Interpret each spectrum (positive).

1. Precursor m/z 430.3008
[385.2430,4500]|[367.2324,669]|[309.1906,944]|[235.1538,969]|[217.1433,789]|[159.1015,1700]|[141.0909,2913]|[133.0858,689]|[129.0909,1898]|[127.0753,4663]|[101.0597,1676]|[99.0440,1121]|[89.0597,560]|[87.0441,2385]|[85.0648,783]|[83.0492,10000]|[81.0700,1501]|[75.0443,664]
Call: Best ion formula, uncertain: C19H44NO9+. Confidence 0.65. tR 4.0 min.
Fragment ions: 75.0443 C3H7O2+; 81.0700 C6H9+; 83.0492 C5H7O+; 85.0648 C5H9O+; 87.0441 C4H7O2+; 89.0597 C4H9O2+; 99.0440 C5H7O2+; 101.0597 C5H9O2+; 127.0753 C7H11O2+; 129.0909 C7H13O2+; 133.0858 C6H13O3+; 141.0909 C8H13O2+; 159.1015 C8H15O3+; 217.1433 C11H21O4+; 235.1538 C11H23O5+; 367.2324 C17H35O8+ (loss of C2H9NO); 385.2430 C17H37O9+ (loss of C2H7N)

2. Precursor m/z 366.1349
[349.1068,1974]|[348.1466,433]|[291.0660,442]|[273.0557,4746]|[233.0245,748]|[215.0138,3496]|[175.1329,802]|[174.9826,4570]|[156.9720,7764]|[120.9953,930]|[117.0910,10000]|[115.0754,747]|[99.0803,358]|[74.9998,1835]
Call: Probably not a sample metabolite as such: calcium adduct ion, CaC14H29NO5Cl+. Confidence 0.52. tR 4.0 min.

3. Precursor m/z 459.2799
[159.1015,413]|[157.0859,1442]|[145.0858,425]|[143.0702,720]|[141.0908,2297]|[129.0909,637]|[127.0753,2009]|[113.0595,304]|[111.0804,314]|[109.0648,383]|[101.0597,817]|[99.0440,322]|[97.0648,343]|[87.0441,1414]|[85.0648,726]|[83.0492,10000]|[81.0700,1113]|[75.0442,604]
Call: Best ion formula, uncertain: C20H43O11+. Likely class: Glycerolipids. Confidence 0.82. tR 4.0 min.
Fragment ions: 75.0442 C3H7O2+; 81.0700 C6H9+; 83.0492 C5H7O+; 85.0648 C5H9O+; 87.0441 C4H7O2+; 101.0597 C5H9O2+; 127.0753 C7H11O2+; 129.0909 C7H13O2+; 141.0908 C8H13O2+; 143.0702 C7H11O3+; 145.0858 C7H13O3+; 157.0859 C8H13O3+; 159.1015 C8H15O3+

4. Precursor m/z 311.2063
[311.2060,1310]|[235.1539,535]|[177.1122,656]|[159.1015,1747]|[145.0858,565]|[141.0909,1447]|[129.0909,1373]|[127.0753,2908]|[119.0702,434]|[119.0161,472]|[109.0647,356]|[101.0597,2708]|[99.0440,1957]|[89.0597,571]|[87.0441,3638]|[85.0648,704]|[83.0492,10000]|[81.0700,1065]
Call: C14H31O7+; most likely C14H30O7 as [M+H]+. No structure assigned. A better scan would help confirm this. Confidence 0.88. tR 3.9 min.
Fragment ions: 81.0700 C6H9+; 83.0492 C5H7O+; 85.0648 C5H9O+; 87.0441 C4H7O2+; 89.0597 C4H9O2+; 99.0440 C5H7O2+; 101.0597 C5H9O2+; 119.0702 C5H11O3+; 127.0753 C7H11O2+; 129.0909 C7H13O2+; 141.0909 C8H13O2+; 145.0858 C7H13O3+; 159.1015 C8H15O3+; 177.1122 C8H17O4+; 235.1539 C11H23O5+ (loss of C3H8O2); 311.2060 precursor
Ranked candidates for C14H30O7 [M+H]+: CCC(CO)(CO)COCCOCCOCCOCCO 0.13; other 0.87

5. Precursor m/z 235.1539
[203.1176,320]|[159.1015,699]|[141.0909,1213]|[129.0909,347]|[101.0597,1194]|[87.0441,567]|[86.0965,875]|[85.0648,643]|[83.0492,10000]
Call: C11H23O5+; most likely C11H22O5 as [M+H]+. No structure assigned. Confidence 0.75. tR 3.9 min.
Fragment ions: 83.0492 C5H7O+; 85.0648 C5H9O+; 87.0441 C4H7O2+; 101.0597 C5H9O2+; 141.0909 C8H13O2+ (loss of C3H10O3); 159.1015 C8H15O3+ (loss of C3H8O2)

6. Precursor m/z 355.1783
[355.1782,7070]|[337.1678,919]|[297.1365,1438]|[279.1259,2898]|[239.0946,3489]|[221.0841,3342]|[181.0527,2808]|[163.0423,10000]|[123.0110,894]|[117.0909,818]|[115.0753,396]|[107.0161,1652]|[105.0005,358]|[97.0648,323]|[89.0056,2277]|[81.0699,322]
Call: Ranked ion formulas (unconfirmed): C17H28N2O4P+ (82% of fragment height); C15H31O7S+ (100% of fragment height). The first would be C17H27N2O4P as [M+H]+. Under C17H28N2O4P+: peaks explained: 337.1678 C17H26N2O3P+, 297.1365 C14H22N2O3P+. tR 4.0 min.

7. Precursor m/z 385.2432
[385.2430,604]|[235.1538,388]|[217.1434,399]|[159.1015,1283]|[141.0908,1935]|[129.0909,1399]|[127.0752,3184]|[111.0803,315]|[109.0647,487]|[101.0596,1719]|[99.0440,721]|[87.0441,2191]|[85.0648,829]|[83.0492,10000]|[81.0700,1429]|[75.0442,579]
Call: C17H37O9+; most likely C17H36O9 as [M+H]+. No structure assigned. Confidence 0.84. tR 4.0 min.
Fragment ions: 75.0442 C3H7O2+; 81.0700 C6H9+; 83.0492 C5H7O+; 85.0648 C5H9O+; 87.0441 C4H7O2+; 99.0440 C5H7O2+; 101.0596 C5H9O2+; 109.0647 C7H9O+; 127.0752 C7H11O2+; 129.0909 C7H13O2+; 141.0908 C8H13O2+; 159.1015 C8H15O3+; 385.2430 precursor

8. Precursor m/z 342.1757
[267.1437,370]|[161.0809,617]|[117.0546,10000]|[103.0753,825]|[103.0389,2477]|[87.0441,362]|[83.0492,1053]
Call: Tentatively COC(=O)COCCOCCOCCOCCOCC(=O)O (C13H24O9, [M+NH4]+). Likely class: Carboxylic acids and derivatives. Confidence 0.58. tR 3.9 min.
Fragment ions: 83.0492 C5H7O+; 103.0389 C4H7O3+; 103.0753 C5H11O2+; 117.0546 C5H9O3+; 161.0809 C7H13O4+
Ranked candidates for C13H24O9 [M+NH4]+: COC(=O)COCCOCCOCCOCCOCC(=O)O 0.58; other 0.42

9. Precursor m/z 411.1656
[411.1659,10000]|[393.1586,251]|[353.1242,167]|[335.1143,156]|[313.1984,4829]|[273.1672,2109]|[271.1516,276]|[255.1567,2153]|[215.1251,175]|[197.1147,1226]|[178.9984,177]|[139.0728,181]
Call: Best ion formula, uncertain: C15H32NaO9S+. Confidence 0.65. tR 3.9 min.
Fragment ions: 197.1147 C9H18NaO3+; 255.1567 C12H24NaO4+; 271.1516 C12H24NaO5+; 273.1672 C12H26NaO5+; 313.1984 C15H30NaO5+ (loss of H2O4S); 411.1659 precursor

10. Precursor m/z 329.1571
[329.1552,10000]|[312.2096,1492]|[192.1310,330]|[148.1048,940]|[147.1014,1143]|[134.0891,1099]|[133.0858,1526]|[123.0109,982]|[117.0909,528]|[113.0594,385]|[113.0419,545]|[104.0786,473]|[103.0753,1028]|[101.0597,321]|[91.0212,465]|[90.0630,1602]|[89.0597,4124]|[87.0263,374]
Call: Fragments with one fitting formula: 147.1014 C7H15O3+, 133.0858 C6H13O3+, 117.0909 C6H13O2+, 113.0594 C6H9O2+, 103.0753 C5H11O2+, 101.0597 C5H9O2+, 89.0597 C4H9O2+. Often a marker: 133.0858 (polyethylene glycol unit), 89.0597 (polyethylene glycol unit); isomers are possible. tR 4.0 min.

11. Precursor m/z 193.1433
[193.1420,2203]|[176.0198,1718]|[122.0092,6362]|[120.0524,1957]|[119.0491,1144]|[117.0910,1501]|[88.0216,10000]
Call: Ion formula C9H21O4+; adduct and structure open. A better scan would help confirm this. Much of the strong signal is not assigned to this ion. tR 3.9 min.

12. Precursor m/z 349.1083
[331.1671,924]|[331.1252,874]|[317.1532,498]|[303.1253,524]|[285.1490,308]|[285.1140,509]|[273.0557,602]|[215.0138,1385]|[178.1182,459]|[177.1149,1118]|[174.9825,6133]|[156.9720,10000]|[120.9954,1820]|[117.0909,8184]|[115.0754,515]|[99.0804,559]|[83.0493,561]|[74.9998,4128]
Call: Probably not a sample metabolite as such: calcium adduct ion, CaC14H26O5Cl+. Confidence 0.51. tR 4.0 min.

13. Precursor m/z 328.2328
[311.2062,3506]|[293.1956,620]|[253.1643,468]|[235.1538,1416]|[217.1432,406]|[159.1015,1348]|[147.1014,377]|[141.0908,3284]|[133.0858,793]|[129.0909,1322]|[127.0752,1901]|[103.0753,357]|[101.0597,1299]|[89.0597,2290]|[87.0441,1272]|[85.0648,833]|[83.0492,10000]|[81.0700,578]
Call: Tentatively CC(O)COCC(CO)(COCC(C)O)COCC(C)O or a related isomer (C14H30O7, [M+NH4]+). Confidence 0.51. tR 3.9 min.
Fragment ions: 81.0700 C6H9+; 83.0492 C5H7O+; 85.0648 C5H9O+; 87.0441 C4H7O2+; 89.0597 C4H9O2+; 101.0597 C5H9O2+; 127.0752 C7H11O2+; 129.0909 C7H13O2+; 133.0858 C6H13O3+; 141.0908 C8H13O2+; 159.1015 C8H15O3+; 217.1432 C11H21O4+; 235.1538 C11H23O5+ (loss of C3H11NO2); 253.1643 C11H25O6+ (loss of C3H9NO); 293.1956 C14H29O6+ (loss of H2O + NH3); 311.2062 C14H31O7+ (loss of NH3)
Ranked candidates for C14H30O7 [M+NH4]+: CC(O)COCC(CO)(COCC(C)O)COCC(C)O 0.27; OCCCOCC(CO)(COCCCO)COCCCO 0.04; other 0.69

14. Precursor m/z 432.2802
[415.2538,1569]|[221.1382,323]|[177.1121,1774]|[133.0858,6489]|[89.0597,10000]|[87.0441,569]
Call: Likely Nonaethylene glycol, OCCOCCOCCOCCOCCOCCOCCOCCOCCO (C18H38O10, [M+NH4]+). Confidence 0.88. tR 3.9 min.
Fragment ions: 87.0441 C4H7O2+; 89.0597 C4H9O2+ (*CCOCCO); 133.0858 C6H13O3+ (*CCOCCOCCO); 177.1121 C8H17O4+ (*CCOCCOCCOCCO); 415.2538 C18H39O10+ (loss of NH3)
Ranked candidates for C18H38O10 [M+NH4]+: Nonaethylene glycol, OCCOCCOCCOCCOCCOCCOCCOCCOCCO 0.88; other 0.12

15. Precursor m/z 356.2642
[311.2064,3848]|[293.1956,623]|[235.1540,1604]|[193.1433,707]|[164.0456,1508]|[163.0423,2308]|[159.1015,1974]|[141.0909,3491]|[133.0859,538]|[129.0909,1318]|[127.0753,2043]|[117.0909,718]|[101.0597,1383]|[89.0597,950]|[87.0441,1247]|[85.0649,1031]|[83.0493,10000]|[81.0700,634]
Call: C16H38NO7+; most likely C16H34O7 as [M+NH4]+. No structure assigned. Confidence 0.79. tR 3.9 min.
Fragment ions: 81.0700 C6H9+; 83.0493 C5H7O+; 85.0649 C5H9O+; 87.0441 C4H7O2+; 89.0597 C4H9O2+; 101.0597 C5H9O2+; 117.0909 C6H13O2+; 127.0753 C7H11O2+; 129.0909 C7H13O2+; 133.0859 C6H13O3+; 141.0909 C8H13O2+; 159.1015 C8H15O3+; 193.1433 C9H21O4+; 293.1956 C14H29O6+ (loss of C2H9NO); 311.2064 C14H31O7+ (loss of C2H7N)

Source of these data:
Source given for the study: environmental samples
Acquired on: Q Exactive
Preparation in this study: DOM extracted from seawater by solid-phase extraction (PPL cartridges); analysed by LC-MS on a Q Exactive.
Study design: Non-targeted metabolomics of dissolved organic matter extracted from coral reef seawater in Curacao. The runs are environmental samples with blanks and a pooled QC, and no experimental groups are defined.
Sample: setting: coral reef; extract: solid-phase extraction (PPL); material: coral reef seawater dissolved organic matter; method: Q Exactive LC-MS
Dataset: DOM - Curacao Coral Reef
Accession: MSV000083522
